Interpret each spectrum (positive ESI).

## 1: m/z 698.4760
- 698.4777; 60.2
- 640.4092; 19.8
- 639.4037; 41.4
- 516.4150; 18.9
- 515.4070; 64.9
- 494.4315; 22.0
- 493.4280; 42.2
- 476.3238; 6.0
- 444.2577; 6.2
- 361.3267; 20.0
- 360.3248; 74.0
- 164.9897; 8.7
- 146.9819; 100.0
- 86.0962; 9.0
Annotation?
C36H70NNaO8P+; most likely C36H70NO8P as [M+Na]+. No structure assigned. Class: Glycerophospholipids. It comes off at 9.8 min.
Annotated peaks: 698.4777 = C36H70NNaO8P+ (precursor); 639.4037 = C33H61NaO8P+; 146.9819 = C2H5NaO4P+; 86.0962 = C5H12N+

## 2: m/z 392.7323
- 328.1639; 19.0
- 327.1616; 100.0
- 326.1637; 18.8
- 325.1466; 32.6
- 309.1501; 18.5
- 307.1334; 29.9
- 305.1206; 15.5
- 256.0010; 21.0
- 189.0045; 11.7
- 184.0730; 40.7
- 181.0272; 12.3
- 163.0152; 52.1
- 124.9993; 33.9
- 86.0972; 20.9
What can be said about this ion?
Low-mass fragments fit 86.0972 C5H12N+. It comes off at 13.2 min.

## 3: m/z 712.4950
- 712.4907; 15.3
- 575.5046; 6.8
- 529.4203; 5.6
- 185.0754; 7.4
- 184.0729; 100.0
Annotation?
Tentative composition C39H71NO8P+. It comes off at 9.5 min.
Annotated peaks: 712.4907 = C39H71NO8P+ (precursor); 575.5046 = C37H67O4+; 184.0729 = C5H15NO4P+

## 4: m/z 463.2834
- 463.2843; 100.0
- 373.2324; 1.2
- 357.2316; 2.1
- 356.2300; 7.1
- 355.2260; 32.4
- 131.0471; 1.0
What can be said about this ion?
C28H40NaO4+; most likely C28H40O4 as [M+Na]+. No structure assigned. This scan alone may not settle the call. It comes off at 9.0 min.
Candidates for C28H40O4 [M+Na]+, with the chance of each: Jiangxienone, CC(C)C(C)C=CC(C)C1CCC2C(=CC(=O)OC3(C)CCC=CC3=O)C(=O)CCC21C, p=0.30; not listed, p=0.70

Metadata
Source given for the study: food metagenome
Instrument: maXis
Method: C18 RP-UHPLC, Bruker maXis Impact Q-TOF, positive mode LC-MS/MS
Material: food and beverage
Extract: ethanol
Title: Global Foodomics dataset 3500
Repository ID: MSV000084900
